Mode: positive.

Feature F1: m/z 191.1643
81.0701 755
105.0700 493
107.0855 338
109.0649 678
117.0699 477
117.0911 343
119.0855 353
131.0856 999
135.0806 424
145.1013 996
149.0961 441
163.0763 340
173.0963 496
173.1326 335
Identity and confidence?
Likely formula C10H22O3 ([M+H]+, ion C10H23O3+). Some main peaks are unassigned, so the spectrum may be mixed. tR 6.7 min.

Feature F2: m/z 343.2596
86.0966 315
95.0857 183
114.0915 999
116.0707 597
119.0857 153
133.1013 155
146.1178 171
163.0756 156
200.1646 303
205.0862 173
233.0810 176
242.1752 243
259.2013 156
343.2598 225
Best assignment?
Likely formula C18H34N2O4 ([M+H]+, ion C18H35N2O4+). This scan alone may not settle the call. tR 6.8 min.
Assigned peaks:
343.2598 = precursor
259.2013 = C13H27N2O3+ (C5H8O lost)
242.1752 = C13H24NO3+ (C5H11NO lost)
200.1646 = C11H22NO2+ (C7H13NO2 lost)
163.0756 = C10H11O2+ (C8H24N2O2 lost)
146.1178 = C7H16NO2+ (C11H19NO2 lost)
133.1013 = C10H13+
119.0857 = C9H11+
116.0707 = C5H10NO2+
114.0915 = C6H12NO+
95.0857 = C7H11+
86.0966 = C5H12N+

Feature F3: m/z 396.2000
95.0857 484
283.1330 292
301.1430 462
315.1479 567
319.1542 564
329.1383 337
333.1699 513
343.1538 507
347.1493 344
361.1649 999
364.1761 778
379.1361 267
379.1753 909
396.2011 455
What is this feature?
Likely formula C18H31NO7 ([M+Na]+, ion C18H31NNaO7+). This ion alone may not settle the call. tR 6.8 min.
Assigned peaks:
396.2011 = precursor
319.1542 = C18H23O5+ (H8NNaO2 lost)
301.1430 = C18H21O4+ (H10NNaO3 lost)
95.0857 = C7H11+

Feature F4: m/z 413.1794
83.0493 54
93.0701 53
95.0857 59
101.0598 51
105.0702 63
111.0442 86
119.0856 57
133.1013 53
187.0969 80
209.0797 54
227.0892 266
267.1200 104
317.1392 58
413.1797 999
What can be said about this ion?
Likely formula C18H30O9 ([M+Na]+, ion C18H30NaO9+). tR 6.8 min.
Assigned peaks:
413.1797 = precursor
317.1392 = C18H21O5+ (H9NaO4 lost)
267.1200 = C12H20NaO5+ (C6H10O4 lost)
227.0892 = C9H16NaO5+ (C9H14O4 lost)
187.0969 = C9H15O4+
133.1013 = C10H13+
119.0856 = C9H11+
111.0442 = C6H7O2+
105.0702 = C8H9+
101.0598 = C5H9O2+
95.0857 = C7H11+
93.0701 = C7H9+
83.0493 = C5H7O+

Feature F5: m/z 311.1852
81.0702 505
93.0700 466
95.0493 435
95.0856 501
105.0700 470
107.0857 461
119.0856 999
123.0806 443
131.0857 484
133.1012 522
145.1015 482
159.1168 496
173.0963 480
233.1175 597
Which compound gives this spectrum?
Tentative composition C17H27O5+. May be an in-source fragment. tR 6.8 min.
Assigned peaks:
233.1175 = C14H17O3+ (C3H10O2 lost)
159.1168 = C12H15+ (C5H12O5 lost)
145.1015 = C11H13+ (C6H14O5 lost)
133.1012 = C10H13+ (C7H14O5 lost)
131.0857 = C10H11+ (C7H16O5 lost)
123.0806 = C8H11O+ (C9H16O4 lost)
119.0856 = C9H11+ (C8H16O5 lost)
107.0857 = C8H11+
105.0700 = C8H9+
95.0856 = C7H11+
95.0493 = C6H7O+
93.0700 = C7H9+
81.0702 = C6H9+

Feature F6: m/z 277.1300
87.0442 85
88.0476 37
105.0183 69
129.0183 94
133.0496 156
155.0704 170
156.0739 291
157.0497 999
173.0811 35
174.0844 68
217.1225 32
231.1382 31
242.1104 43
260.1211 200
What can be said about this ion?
[M+H]+ of C12H20O7; a weak lead is Triethyl citrate, CCOC(=O)CC(O)(CC(=O)OCC)C(=O)OCC or something close to it. tR 6.8 min.
Ranked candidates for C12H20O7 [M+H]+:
Triethyl citrate, CCOC(=O)CC(O)(CC(=O)OCC)C(=O)OCC, p=20%
other, p=80%
Assigned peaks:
157.0497 = C7H9O4+ (C5H12O3 lost)
155.0704 = C8H11O3+ (C4H10O4 lost)
133.0496 = C5H9O4+ (C7H12O3 lost)
129.0183 = C5H5O4+ (C7H16O3 lost)
105.0183 = C3H5O4+ (C9H16O3 lost)
87.0442 = C4H7O2+ (C8H14O5 lost)

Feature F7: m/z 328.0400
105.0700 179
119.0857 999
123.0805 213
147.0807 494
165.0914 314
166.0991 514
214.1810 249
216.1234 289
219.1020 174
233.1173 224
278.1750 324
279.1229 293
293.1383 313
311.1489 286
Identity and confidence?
By mass alone: 123.0805 C8H11O+, 119.0857 C9H11+, 105.0700 C8H9+. tR 6.9 min.

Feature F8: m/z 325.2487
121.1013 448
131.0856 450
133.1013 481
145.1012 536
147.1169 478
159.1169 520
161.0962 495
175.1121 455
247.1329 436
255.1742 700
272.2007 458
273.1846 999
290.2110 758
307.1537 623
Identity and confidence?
Likely formula C18H32N2O3 ([M+H]+, ion C18H33N2O3+). This scan alone may not settle the call. tR 6.9 min.
Assigned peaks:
290.2110 = C18H28NO2+ (H2O + NH3 lost)
272.2007 = C18H26NO+ (2 H2O + NH3 lost)
175.1121 = C12H15O+ (C6H18N2O2 lost)
161.0962 = C11H13O+ (C7H20N2O2 lost)
159.1169 = C12H15+ (C6H18N2O3 lost)
147.1169 = C11H15+ (C7H18N2O3 lost)
145.1012 = C11H13+ (C7H20N2O3 lost)
133.1013 = C10H13+ (C8H20N2O3 lost)
131.0856 = C10H11+ (C8H22N2O3 lost)
121.1013 = C9H13+

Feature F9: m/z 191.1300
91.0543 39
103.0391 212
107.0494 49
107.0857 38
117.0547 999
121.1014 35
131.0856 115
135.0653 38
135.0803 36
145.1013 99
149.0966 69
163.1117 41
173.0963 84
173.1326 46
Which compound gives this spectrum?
By mass alone: 149.0966 C10H13O+, 145.1013 C11H13+, 131.0856 C10H11+. tR 6.9 min.

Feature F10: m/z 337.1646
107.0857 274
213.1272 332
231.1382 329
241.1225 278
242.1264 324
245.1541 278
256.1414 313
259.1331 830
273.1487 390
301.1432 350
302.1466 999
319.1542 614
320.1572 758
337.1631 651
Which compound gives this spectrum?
Likely formula C18H24O6 ([M+H]+, ion C18H25O6+). tR 7.0 min.
Assigned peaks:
337.1631 = precursor
319.1542 = C18H23O5+ (H2O lost)
301.1432 = C18H21O4+ (2 H2O lost)
273.1487 = C17H21O3+ (CH2O2 + H2O lost)
259.1331 = C16H19O3+ (C2H6O3 lost)
245.1541 = C16H21O2+ (C2H4O4 lost)
241.1225 = C16H17O2+ (C2H8O4 lost)
231.1382 = C15H19O2+ (C3H6O4 lost)
213.1272 = C15H17O+ (C3H8O5 lost)
107.0857 = C8H11+

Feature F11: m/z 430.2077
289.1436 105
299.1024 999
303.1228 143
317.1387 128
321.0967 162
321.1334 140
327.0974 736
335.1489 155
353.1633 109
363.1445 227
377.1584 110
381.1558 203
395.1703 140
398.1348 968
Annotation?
Composition C20H32NO9+; not identified further. This scan alone may not settle the call. tR 7.0 min.

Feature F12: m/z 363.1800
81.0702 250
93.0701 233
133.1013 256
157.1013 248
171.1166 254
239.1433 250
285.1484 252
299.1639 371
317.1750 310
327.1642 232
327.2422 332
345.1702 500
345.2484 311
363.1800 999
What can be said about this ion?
Likely formula C20H26O6 ([M+H]+, ion C20H27O6+). tR 7.0 min.
Assigned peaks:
363.1800 = precursor
345.1702 = C20H25O5+ (H2O lost)
317.1750 = C19H25O4+ (CH2O2 lost)
299.1639 = C19H23O3+ (CH2O2 + H2O lost)
285.1484 = C18H21O3+ (C2H6O3 lost)
239.1433 = C17H19O+ (C3H8O5 lost)
171.1166 = C13H15+ (C7H12O6 lost)
157.1013 = C12H13+
133.1013 = C10H13+
93.0701 = C7H9+
81.0702 = C6H9+

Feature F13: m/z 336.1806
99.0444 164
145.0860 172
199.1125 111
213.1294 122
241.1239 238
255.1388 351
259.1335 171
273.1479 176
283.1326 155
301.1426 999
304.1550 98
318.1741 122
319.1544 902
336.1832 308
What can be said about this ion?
Likely formula C18H22O5 ([M+NH4]+, ion C18H26NO5+). tR 7.0 min.
Assigned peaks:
336.1832 = precursor
319.1544 = C18H23O5+ (NH3 lost)
304.1550 = C17H22NO4+ (CH4O lost)
283.1326 = C18H19O3+ (2 H2O + NH3 lost)
273.1479 = C17H21O3+ (CH5NO2 lost)
259.1335 = C16H19O3+ (C2H7NO2 lost)
255.1388 = C17H19O2+ (CH7NO3 lost)
199.1125 = C14H15O+ (C4H11NO4 lost)
145.0860 = C7H13O3+ (C11H13NO2 lost)
99.0444 = C5H7O2+

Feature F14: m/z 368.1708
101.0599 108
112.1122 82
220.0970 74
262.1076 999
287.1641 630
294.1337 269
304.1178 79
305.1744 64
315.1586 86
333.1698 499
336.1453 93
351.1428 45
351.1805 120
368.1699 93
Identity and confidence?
Tentative composition C18H26NO7+. tR 7.0 min.
Assigned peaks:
368.1699 = precursor
336.1453 = C17H22NO6+ (CH4O lost)
304.1178 = C16H18NO5+ (C2H8O2 lost)
294.1337 = C15H20NO5+ (C3H6O2 lost)
262.1076 = C14H16NO4+ (C4H10O3 lost)
220.0970 = C12H14NO3+ (C6H12O4 lost)
112.1122 = C7H14N+
101.0599 = C5H9O2+

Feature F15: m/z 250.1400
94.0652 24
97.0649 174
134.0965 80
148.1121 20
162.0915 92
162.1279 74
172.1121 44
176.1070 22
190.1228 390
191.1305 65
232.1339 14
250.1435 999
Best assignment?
By mass alone: 97.0649 C6H9O+, 94.0652 C6H8N+. tR 7.1 min.

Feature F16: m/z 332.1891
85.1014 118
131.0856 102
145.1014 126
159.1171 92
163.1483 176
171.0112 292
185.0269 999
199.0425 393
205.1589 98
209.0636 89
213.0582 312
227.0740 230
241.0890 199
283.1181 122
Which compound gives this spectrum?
Tentative composition C16H30NO4S+. Some main peaks are unassigned, so the spectrum may be mixed. tR 7.1 min.

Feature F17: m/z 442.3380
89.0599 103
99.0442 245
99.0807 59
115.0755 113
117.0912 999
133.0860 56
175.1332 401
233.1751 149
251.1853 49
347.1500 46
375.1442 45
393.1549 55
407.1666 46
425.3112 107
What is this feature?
Likely PPG (7), CC(O)COC(C)COC(C)COC(C)COC(C)COC(C)COC(C)CO (C21H44O8, [M+NH4]+). Class: Organooxygen compounds. tR 7.1 min.
Ranked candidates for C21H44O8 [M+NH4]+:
PPG (7), CC(O)COC(C)COC(C)COC(C)COC(C)COC(C)COC(C)CO, p=72%
CC(O)COCC(C)OCC(C)OCC(C)OCC(C)OCC(C)OCC(C)O, p=4%
other, p=24%
Assigned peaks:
425.3112 = C21H45O8+ (NH3 lost)
251.1853 = C12H27O5+ (C9H21NO3 lost)
233.1751 = C12H25O4+
175.1332 = C9H19O3+
133.0860 = C6H13O3+
117.0912 = C6H13O2+
115.0755 = C6H11O2+
99.0807 = C6H11O+
99.0442 = C5H7O2+
89.0599 = C4H9O2+

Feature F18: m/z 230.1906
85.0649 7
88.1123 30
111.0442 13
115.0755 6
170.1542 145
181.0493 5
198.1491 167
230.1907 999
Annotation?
Unknown. tR 7.1 min.

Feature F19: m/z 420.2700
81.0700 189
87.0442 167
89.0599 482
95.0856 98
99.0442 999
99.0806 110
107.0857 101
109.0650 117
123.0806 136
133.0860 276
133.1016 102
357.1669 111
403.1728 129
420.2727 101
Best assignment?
By mass alone: 133.1016 C10H13+, 133.0860 C6H13O3+, 123.0806 C8H11O+, 109.0650 C7H9O+, 107.0857 C8H11+, 99.0806 C6H11O+, 99.0442 C5H7O2+, 95.0856 C7H11+, 89.0599 C4H9O2+, 87.0442 C4H7O2+, 81.0700 C6H9+. Possible markers: 133.0860 (polyethylene glycol unit), 89.0599 (polyethylene glycol unit). tR 7.1 min.

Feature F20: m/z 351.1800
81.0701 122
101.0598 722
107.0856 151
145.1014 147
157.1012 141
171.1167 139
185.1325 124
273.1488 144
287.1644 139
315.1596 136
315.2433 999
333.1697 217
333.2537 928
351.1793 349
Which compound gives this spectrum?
Likely formula C19H26O6 ([M+H]+, ion C19H27O6+). tR 7.1 min.
Assigned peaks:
351.1793 = precursor
333.1697 = C19H25O5+ (H2O lost)
315.1596 = C19H23O4+ (2 H2O lost)
287.1644 = C18H23O3+ (CH2O2 + H2O lost)
273.1488 = C17H21O3+ (C2H6O3 lost)
185.1325 = C14H17+ (C5H10O6 lost)
171.1167 = C13H15+ (C6H12O6 lost)
157.1012 = C12H13+ (C7H14O6 lost)
145.1014 = C11H13+
107.0856 = C8H11+
101.0598 = C5H9O2+
81.0701 = C6H9+

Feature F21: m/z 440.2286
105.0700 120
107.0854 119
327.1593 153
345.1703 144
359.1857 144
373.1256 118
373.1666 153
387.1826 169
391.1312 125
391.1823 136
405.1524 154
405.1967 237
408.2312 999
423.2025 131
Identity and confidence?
Composition C22H34NO8+; not identified further. This scan alone may not settle the call. tR 7.2 min.

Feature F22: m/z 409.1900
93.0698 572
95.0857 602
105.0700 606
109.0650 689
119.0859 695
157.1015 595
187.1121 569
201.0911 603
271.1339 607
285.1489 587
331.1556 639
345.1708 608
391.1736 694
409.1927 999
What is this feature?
Reads as calcium adduct ion (CaC18H31N3O5+). This scan alone may not settle the call. tR 7.2 min.

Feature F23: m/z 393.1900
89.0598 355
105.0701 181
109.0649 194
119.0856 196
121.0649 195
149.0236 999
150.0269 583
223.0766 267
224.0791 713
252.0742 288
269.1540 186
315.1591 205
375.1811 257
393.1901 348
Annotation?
Likely formula C21H28O7 ([M+H]+, ion C21H29O7+). This scan alone may not settle the call. tR 7.2 min.
Assigned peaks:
393.1901 = precursor
375.1811 = C21H27O6+ (H2O lost)
315.1591 = C19H23O4+ (C2H6O3 lost)
269.1540 = C18H21O2+ (C3H8O5 lost)
149.0236 = C8H5O3+
121.0649 = C8H9O+
119.0856 = C9H11+
109.0649 = C7H9O+
105.0701 = C8H9+
89.0598 = C4H9O2+

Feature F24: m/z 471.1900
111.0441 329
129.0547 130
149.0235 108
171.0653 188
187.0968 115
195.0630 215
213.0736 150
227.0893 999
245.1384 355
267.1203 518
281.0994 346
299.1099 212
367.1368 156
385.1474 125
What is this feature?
By mass alone: 171.0653 C8H11O4+, 129.0547 C6H9O3+, 111.0441 C6H7O2+. tR 7.2 min.

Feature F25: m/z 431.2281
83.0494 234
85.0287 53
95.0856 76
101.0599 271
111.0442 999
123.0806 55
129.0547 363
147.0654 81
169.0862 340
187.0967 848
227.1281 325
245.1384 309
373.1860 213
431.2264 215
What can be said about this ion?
Likely formula C21H34O9 ([M+H]+, ion C21H35O9+). tR 7.2 min.
Assigned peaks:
431.2264 = precursor
373.1860 = C18H29O8+ (C3H6O lost)
245.1384 = C12H21O5+ (C9H14O4 lost)
227.1281 = C12H19O4+
187.0967 = C9H15O4+
169.0862 = C9H13O3+
147.0654 = C6H11O4+
129.0547 = C6H9O3+
123.0806 = C8H11O+
111.0442 = C6H7O2+
101.0599 = C5H9O2+
95.0856 = C7H11+
85.0287 = C4H5O2+
83.0494 = C5H7O+

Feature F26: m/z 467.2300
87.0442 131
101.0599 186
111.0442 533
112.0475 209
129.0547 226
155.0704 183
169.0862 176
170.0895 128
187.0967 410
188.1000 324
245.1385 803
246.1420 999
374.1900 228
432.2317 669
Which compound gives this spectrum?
By mass alone: 169.0862 C9H13O3+, 155.0704 C8H11O3+, 129.0547 C6H9O3+, 111.0442 C6H7O2+, 101.0599 C5H9O2+, 87.0442 C4H7O2+. tR 7.2 min.

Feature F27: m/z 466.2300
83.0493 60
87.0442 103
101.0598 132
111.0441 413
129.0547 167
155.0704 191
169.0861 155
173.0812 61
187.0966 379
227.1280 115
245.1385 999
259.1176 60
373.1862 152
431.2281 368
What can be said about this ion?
Tentative composition C20H36NO11+. tR 7.2 min.
Ranked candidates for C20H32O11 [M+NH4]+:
CC(O)CC(=O)OC(C)CC(=O)OC(C)CC(=O)OC(C)CC(=O)OC(C)CC(=O)O, p=36%
other, p=64%
Assigned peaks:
373.1862 = C18H29O8+ (C2H7NO3 lost)
259.1176 = C12H19O6+
245.1385 = C12H21O5+
227.1280 = C12H19O4+
187.0966 = C9H15O4+
173.0812 = C8H13O4+
169.0861 = C9H13O3+
155.0704 = C8H11O3+
129.0547 = C6H9O3+
111.0441 = C6H7O2+
101.0598 = C5H9O2+
87.0442 = C4H7O2+
83.0493 = C5H7O+

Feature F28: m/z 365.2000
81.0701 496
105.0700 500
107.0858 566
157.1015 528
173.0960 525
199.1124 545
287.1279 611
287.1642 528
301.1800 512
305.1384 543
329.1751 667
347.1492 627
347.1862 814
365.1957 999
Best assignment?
Reads as calcium adduct ion (CaC16H36NO3Cl+). tR 7.3 min.

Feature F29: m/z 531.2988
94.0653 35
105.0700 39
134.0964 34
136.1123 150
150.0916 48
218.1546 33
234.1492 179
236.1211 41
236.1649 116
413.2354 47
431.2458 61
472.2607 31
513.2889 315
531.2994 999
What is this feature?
Formula candidates: C30H44ClN2O4+ 0.19. Losses from the precursor: H2O to 513.2889. By mass alone: 150.0916 C9H12NO+, 136.1123 C9H14N+, 134.0964 C9H12N+, 105.0700 C8H9+, 94.0653 C6H8N+. tR 7.3 min.

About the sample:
Source given for the study: environmental samples
MS platform: Q Exactive
Extract: solid-phase extraction (PPL)
Material: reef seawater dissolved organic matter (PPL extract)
Setting: coral reef, Moorea
Data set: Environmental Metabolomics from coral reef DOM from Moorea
